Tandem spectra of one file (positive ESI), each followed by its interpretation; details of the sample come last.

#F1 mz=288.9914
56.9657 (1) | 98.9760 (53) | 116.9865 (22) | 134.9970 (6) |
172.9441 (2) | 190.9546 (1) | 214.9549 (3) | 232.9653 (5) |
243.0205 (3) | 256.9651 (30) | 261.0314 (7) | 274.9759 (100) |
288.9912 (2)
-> Reads as inorganic or metal-containing ion. Estimated probability 0.80. Eluted at 1237 s.

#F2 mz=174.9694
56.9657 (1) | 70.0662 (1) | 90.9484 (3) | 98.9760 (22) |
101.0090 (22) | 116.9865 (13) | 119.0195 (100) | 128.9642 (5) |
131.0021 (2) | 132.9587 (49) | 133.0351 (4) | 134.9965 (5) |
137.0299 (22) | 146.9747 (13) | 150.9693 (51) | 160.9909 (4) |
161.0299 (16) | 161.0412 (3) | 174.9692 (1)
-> Probably not a sample metabolite as such: iron adduct ion, FeC4H7O4+. Estimated probability 0.69. Eluted at 1242 s.

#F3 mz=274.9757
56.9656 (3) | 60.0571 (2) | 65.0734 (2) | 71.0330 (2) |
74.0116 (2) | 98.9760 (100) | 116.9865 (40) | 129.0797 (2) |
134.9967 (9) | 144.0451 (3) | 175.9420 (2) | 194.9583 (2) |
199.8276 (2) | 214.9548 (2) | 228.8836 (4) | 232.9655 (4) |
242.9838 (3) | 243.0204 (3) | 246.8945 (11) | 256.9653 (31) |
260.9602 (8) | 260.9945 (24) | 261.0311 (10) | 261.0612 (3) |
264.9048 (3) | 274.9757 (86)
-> Reads as inorganic or metal-containing ion. Estimated probability 0.80. Eluted at 1236 s.

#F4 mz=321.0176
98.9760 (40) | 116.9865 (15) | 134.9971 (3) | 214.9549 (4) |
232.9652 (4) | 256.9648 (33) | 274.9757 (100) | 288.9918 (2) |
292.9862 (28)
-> Reads as inorganic or metal-containing ion. Estimated probability 0.80. Eluted at 1240 s.

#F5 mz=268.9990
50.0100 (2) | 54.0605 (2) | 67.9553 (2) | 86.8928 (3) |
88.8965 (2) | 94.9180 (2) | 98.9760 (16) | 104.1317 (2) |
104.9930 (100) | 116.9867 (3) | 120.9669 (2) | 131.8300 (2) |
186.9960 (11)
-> Probably not a sample metabolite as such: salt cluster ion, C6H9O6Na4+. Estimated probability 0.97. Eluted at 1240 s.

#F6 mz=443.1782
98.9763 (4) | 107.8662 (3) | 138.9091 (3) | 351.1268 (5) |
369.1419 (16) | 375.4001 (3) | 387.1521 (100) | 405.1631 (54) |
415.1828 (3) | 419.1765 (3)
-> Formula candidates: C18H27N4O9+ 0.24. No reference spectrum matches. Eluted at 1239 s.

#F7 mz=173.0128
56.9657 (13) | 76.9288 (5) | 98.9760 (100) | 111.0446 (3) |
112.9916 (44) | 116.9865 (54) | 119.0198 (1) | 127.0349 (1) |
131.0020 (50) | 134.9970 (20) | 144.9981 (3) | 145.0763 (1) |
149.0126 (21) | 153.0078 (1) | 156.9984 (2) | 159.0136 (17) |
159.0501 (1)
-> Probably not a sample metabolite as such: calcium adduct ion, CaC5H9O4+. Estimated probability 0.53. Eluted at 1238 s.

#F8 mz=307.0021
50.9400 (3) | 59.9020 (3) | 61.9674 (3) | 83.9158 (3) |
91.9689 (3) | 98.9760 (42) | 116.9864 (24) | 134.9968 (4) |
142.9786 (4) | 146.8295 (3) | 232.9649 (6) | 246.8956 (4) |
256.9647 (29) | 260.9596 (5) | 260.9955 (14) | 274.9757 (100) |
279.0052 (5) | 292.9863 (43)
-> Reads as inorganic or metal-containing ion. Estimated probability 0.80. Eluted at 1238 s.

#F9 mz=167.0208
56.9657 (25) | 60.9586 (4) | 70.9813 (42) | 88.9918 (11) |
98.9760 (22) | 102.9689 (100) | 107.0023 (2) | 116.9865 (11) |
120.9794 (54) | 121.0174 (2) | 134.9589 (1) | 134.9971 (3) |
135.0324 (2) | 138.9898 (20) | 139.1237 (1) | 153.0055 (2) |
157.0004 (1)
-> Reads as inorganic or metal-containing ion. Estimated probability 0.80. Eluted at 1240 s.

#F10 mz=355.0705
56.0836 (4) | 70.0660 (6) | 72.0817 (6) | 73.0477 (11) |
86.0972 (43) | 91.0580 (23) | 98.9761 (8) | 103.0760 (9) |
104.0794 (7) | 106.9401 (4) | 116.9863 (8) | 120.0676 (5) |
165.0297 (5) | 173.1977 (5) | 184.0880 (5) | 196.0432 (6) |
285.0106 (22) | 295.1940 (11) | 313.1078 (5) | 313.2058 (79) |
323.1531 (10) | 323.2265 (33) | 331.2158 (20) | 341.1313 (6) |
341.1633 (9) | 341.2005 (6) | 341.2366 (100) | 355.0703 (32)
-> Reads as siloxane background ion. This scan alone may not settle the call. Estimated probability 0.93. Eluted at 1240 s.

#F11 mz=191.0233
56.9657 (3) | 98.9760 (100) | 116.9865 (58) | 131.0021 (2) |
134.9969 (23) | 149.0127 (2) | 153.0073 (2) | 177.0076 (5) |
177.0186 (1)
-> Probably not a sample metabolite as such: calcium adduct ion, CaC5H11O5+. Estimated probability 0.88. Eluted at 1235 s.

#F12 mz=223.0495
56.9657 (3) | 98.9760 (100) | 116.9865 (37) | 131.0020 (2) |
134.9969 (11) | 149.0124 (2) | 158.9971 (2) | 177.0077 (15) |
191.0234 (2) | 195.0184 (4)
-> Probably not a sample metabolite as such: calcium adduct ion, CaC6H15O6+. Estimated probability 0.97. Eluted at 1237 s.

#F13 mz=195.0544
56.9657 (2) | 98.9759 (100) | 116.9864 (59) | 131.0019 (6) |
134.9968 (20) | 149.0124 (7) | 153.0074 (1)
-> Probably not a sample metabolite as such: calcium adduct ion, CaC5H15O5+. Estimated probability 0.92. Eluted at 1238 s.

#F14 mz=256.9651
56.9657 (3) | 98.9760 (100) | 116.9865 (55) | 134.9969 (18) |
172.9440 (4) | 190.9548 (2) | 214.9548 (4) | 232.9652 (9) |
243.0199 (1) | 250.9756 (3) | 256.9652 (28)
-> Reads as inorganic or metal-containing ion. Estimated probability 0.80. Eluted at 1236 s.

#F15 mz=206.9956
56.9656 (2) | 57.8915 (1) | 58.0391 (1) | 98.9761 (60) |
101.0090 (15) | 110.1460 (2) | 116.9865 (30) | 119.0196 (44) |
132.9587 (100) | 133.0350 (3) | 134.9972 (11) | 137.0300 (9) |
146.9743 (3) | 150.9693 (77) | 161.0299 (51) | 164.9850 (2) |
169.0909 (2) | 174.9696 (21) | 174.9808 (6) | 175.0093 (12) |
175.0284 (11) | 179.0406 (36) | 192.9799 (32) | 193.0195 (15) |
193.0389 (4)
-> Reads as inorganic or metal-containing ion. Estimated probability 0.80. Eluted at 1242 s.

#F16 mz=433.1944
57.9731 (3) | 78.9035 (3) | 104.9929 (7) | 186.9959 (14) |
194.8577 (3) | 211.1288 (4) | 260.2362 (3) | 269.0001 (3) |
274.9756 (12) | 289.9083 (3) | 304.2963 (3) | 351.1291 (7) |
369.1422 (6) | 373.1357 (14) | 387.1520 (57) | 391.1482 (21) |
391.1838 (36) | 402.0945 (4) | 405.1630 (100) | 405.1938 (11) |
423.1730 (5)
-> Neutral losses: C2H4 to 405.1630, C2H2O to 391.1838, C3H6 to 391.1482, C2H6O to 387.1520. No formula scored well. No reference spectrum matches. Eluted at 1237 s.

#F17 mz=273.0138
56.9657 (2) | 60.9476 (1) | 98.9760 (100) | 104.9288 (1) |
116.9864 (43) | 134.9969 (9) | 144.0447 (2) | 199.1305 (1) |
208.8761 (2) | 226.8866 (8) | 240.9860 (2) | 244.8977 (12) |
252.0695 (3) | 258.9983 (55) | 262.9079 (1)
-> Reads as inorganic or metal-containing ion. Estimated probability 0.80. Eluted at 1238 s.

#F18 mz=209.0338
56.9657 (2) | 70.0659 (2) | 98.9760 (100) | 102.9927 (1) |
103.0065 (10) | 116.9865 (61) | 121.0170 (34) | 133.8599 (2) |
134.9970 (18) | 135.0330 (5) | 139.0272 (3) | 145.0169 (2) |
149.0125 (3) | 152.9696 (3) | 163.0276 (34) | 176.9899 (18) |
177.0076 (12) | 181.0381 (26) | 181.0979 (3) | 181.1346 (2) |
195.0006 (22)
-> Neutral losses: CO to 181.0381, CH4O to 177.0076, CH2O2 to 163.0276. No formula scored well. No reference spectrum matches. Eluted at 1236 s.

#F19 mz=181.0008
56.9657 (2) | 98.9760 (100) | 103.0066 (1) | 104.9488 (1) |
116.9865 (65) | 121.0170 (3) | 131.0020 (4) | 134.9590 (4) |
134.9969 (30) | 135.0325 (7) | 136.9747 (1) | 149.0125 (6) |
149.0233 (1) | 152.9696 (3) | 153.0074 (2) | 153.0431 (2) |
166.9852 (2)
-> Reads as inorganic or metal-containing ion. Estimated probability 0.80. Eluted at 1240 s.

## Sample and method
Sample origin: Erwinia endophytica
MS platform: Q Exactive
Preparation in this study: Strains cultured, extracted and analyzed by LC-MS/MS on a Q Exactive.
Sample metadata: strain: BSTT30
Dataset: Tiny Earth JGI strains Batch 1
Tags: Tiny Earth, JGI, Antibiotic Discovery
MassIVE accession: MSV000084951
